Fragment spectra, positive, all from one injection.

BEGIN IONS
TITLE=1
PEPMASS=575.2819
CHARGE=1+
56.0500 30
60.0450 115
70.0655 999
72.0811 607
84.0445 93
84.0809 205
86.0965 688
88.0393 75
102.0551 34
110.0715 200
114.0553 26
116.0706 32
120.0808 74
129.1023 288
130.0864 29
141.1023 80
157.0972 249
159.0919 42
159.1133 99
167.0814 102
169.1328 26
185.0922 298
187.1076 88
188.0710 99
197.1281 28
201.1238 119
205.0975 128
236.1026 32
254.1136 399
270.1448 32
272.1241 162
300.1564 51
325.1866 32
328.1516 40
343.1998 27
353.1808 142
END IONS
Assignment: Best ion formula, uncertain: C27H39N6O8+. This spectrum alone may not be enough to confirm it. RT 172 s.
Peaks: 353.1808 C16H25N4O5+; 328.1516 C14H22N3O6+; 300.1564 C13H22N3O5+; 272.1241 C11H18N3O5+; 254.1136 C11H16N3O4+; 205.0975 C11H13N2O2+; 201.1238 C9H17N2O3+; 188.0710 C11H10NO2+; 187.1076 C8H15N2O3+; 185.0922 C8H13N2O3+; 167.0814 C8H11N2O2+; 159.1133 C7H15N2O2+; 159.0919 C10H11N2+; 157.0972 C7H13N2O2+; 141.1023 C7H13N2O+; 129.1023 C6H13N2O+; 120.0808 C8H10N+; 110.0715 C5H8N3+; 88.0393 C3H6NO2+; 86.0965 C5H12N+; 84.0809 C5H10N+; 84.0445 C4H6NO+; 72.0811 C4H10N+; 70.0655 C4H8N+; 60.0450 C2H6NO+
Candidates for C27H38N6O8 [M+H]+, with the chance of each: 12% O=C1CCC(C(=O)NCC(=O)N2CCCC2C(=O)N2CCCC2C(=O)N2CCCC2C(=O)N2CCCC2C(=O)O)N1 (in silico); 88% something else

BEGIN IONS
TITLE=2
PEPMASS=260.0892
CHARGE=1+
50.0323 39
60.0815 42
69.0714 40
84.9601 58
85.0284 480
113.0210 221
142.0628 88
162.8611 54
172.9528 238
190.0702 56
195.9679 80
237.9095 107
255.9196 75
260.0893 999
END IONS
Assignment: [M+Na]+ of C12H15NO4, probably N-lactoyl-phenylalanine, CC(O)C(=O)NC(Cc1ccccc1)C(=O)O. Class: Carboxylic acids and derivatives. This scan alone may not settle the call. RT 173 s.
Peaks: 260.0893 precursor; 142.0628 C8H9NNa+; 113.0210 C3H6NaO3+; 85.0284 C4H5O2+; 60.0815 C3H10N+
Candidates for C12H15NO4 [M+Na]+, with the chance of each: 80% N-lactoyl-phenylalanine, CC(O)C(=O)NC(Cc1ccccc1)C(=O)O; 3% 3-hydroxypropionyl phenylalanine, O=C(CCO)NC(Cc1ccccc1)C(=O)O; 3% 2-hydroxypropanoyl (2S)-2-amino-3-phenylpropanoate, CC(O)C(=O)OC(=O)C(N)Cc1ccccc1; 14% something else

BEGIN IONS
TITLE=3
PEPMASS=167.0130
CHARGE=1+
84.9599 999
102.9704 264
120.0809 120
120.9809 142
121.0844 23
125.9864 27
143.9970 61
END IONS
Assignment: Reads as calcium adduct ion (CaC5H7N2O2+). RT 174 s.

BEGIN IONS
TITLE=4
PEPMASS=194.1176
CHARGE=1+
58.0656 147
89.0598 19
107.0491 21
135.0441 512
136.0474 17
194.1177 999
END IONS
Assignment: [M]+ of C11H16NO2; best candidate, uncertain: (4-carboxyphenyl)methyl-trimethylazanium, C[N+](C)(C)Cc1ccc(C(=O)O)cc1. RT 179 s.
Peaks: 194.1177 precursor; 135.0441 C8H7O2+ (loss of C3H9N); 107.0491 C7H7O+ (loss of C4H9NO); 58.0656 C3H8N+
Candidates for C11H16NO2 [M]+, with the chance of each: 58% (4-carboxyphenyl)methyl-trimethylazanium, C[N+](C)(C)Cc1ccc(C(=O)O)cc1; 6% (3-carboxyphenyl)methyl-trimethylazanium, C[N+](C)(C)Cc1cccc(C(=O)O)c1; 36% something else

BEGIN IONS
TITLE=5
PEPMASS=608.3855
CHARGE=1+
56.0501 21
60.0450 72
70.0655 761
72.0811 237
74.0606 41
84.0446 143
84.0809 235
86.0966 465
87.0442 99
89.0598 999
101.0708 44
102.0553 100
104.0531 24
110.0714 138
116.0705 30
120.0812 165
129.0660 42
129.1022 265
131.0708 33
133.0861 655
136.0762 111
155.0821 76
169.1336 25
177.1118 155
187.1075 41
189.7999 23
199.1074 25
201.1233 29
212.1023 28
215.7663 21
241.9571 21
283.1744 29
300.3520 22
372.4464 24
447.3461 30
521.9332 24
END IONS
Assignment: Best ion formula, uncertain: C26H58NO14+. RT 184 s.
Peaks: 177.1118 C8H17O4+; 133.0861 C6H13O3+; 89.0598 C4H9O2+; 87.0442 C4H7O2+

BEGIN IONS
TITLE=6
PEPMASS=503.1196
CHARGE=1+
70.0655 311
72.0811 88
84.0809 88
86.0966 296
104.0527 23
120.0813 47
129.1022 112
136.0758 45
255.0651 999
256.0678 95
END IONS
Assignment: Small ions: 129.1022 C6H13N2O+, 86.0966 C5H12N+, 84.0809 C5H10N+, 72.0811 C4H10N+, 70.0655 C4H8N+. Possible markers: 86.0966 (leucine or isoleucine immonium), 70.0655 (proline immonium). Candidate ion formulas, none certain: C16H27N2O14S+, score 0.17; C25H19N4O8+, score 0.09. RT 185 s.

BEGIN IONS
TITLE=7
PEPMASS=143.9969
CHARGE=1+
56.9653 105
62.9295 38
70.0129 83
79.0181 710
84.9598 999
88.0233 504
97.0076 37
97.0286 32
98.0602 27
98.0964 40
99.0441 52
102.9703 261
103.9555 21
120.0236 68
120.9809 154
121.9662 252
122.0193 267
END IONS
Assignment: Reads as inorganic or metal-containing ion. This scan alone may not settle the call. RT 186 s.

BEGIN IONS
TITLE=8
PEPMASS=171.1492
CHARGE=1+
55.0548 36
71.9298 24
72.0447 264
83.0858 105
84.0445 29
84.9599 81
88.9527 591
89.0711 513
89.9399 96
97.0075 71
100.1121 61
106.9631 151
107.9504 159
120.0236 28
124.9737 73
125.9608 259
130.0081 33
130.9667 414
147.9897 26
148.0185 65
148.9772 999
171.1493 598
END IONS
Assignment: Best ion formula, uncertain: C9H19N2O+. Much of the strong signal is not assigned to this ion. RT 187 s.

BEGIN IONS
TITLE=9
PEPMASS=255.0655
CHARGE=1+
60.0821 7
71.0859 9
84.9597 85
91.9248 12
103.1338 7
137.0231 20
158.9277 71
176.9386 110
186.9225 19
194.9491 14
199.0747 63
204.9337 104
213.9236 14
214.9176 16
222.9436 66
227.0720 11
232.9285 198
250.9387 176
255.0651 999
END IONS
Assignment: Reads as inorganic or metal-containing ion. RT 189 s.

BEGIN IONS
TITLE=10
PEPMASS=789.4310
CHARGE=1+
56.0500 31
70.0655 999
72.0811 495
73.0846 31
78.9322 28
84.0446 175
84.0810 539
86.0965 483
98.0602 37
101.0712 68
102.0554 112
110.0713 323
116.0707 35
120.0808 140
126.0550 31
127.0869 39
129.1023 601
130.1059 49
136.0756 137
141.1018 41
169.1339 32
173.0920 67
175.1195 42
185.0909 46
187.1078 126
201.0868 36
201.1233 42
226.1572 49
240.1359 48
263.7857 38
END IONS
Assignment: Best ion formula, uncertain: C33H61N10O10S+. This scan alone may not settle the call. RT 190 s.
Peaks: 201.1233 C9H17N2O3+; 187.1078 C8H15N2O3+; 175.1195 C6H15N4O2+; 173.0920 C7H13N2O3+; 141.1018 C7H13N2O+; 136.0756 C8H10NO+; 129.1023 C6H13N2O+; 120.0808 C8H10N+; 110.0713 C5H8N3+; 102.0554 C4H8NO2+; 101.0712 C4H9N2O+; 86.0965 C5H12N+; 84.0810 C5H10N+; 84.0446 C4H6NO+; 72.0811 C4H10N+; 70.0655 C4H8N+

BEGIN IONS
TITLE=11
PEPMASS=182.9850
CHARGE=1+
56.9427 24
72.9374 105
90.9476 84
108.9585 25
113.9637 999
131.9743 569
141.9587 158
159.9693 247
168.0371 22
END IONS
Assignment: Reads as inorganic or metal-containing ion. RT 191 s.

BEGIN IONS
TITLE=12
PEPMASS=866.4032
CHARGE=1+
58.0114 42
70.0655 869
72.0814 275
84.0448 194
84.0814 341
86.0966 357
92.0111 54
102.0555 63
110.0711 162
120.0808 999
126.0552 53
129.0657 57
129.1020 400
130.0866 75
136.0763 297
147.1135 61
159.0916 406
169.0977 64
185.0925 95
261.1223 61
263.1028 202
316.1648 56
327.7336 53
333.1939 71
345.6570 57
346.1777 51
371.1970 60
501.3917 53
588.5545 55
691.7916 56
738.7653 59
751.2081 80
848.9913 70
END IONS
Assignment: Ion C41H56N9O12+, likely [M+H]+ of C41H55N9O12; structure open. Class: Polypeptides. RT 192 s.
Peaks: 263.1028 C13H15N2O4+; 185.0925 C8H13N2O3+; 169.0977 C8H13N2O2+; 159.0916 C10H11N2+; 147.1135 C6H15N2O2+; 136.0763 C8H10NO+; 130.0866 C6H12NO2+; 129.1020 C6H13N2O+; 129.0657 C5H9N2O2+; 126.0552 C6H8NO2+; 120.0808 C8H10N+; 110.0711 C5H8N3+; 102.0555 C4H8NO2+; 86.0966 C5H12N+; 84.0814 C5H10N+; 84.0448 C4H6NO+; 72.0814 C4H10N+; 70.0655 C4H8N+
Candidates for C41H55N9O12 [M+H]+, with the chance of each: 12% CC(=O)NC(C)C(=O)NC(Cc1ccccc1)C(=O)NC(CC(=O)O)C(=O)NCC(=O)NC(C(=O)NC(Cc1c[nH]c2ccccc12)C(=O)NC(CCCCN)C(=O)O)C(C)O (in silico); 88% something else

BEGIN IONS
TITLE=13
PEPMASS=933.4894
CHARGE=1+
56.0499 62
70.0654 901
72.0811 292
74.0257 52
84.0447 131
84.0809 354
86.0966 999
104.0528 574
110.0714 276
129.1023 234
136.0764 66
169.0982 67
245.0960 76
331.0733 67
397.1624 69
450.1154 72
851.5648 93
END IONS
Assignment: Small ions: 136.0764 C8H10NO+, 129.1023 C6H13N2O+, 110.0714 C5H8N3+, 86.0966 C5H12N+, 84.0809 C5H10N+, 84.0447 C4H6NO+, 72.0811 C4H10N+, 70.0654 C4H8N+, 56.0499 C3H6N+. Possible markers: 110.0714 (histidine immonium), 86.0966 (leucine or isoleucine immonium), 84.0809 (lysine or pipecolate immonium). RT 193 s.

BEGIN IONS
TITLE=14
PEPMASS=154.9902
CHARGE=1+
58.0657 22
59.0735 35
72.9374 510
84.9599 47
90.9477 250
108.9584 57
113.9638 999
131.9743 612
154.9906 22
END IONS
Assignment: Reads as inorganic or metal-containing ion. RT 195 s.

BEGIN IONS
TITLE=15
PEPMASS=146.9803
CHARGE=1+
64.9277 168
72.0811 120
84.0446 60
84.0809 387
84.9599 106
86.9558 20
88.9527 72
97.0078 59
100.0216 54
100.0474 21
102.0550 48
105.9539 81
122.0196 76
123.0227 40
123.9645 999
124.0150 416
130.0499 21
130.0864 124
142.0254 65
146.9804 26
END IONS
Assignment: No annotation. RT 197 s.

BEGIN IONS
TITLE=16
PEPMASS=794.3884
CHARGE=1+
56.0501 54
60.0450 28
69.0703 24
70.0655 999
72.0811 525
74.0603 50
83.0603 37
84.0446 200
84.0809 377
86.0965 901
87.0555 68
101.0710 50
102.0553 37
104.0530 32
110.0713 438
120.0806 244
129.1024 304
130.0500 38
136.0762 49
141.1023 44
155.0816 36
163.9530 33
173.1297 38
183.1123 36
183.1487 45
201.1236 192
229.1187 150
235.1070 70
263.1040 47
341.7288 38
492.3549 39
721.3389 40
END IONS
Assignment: Small ions: 129.1024 C6H13N2O+, 120.0806 C8H10N+, 110.0713 C5H8N3+, 101.0710 C4H9N2O+, 87.0555 C3H7N2O+, 86.0965 C5H12N+, 84.0809 C5H10N+, 84.0446 C4H6NO+, 74.0603 C3H8NO+, 72.0811 C4H10N+, 70.0655 C4H8N+, 56.0501 C3H6N+. Possible markers: 120.0806 (phenylalanine immonium), 110.0713 (histidine immonium), 86.0965 (leucine or isoleucine immonium). RT 202 s.
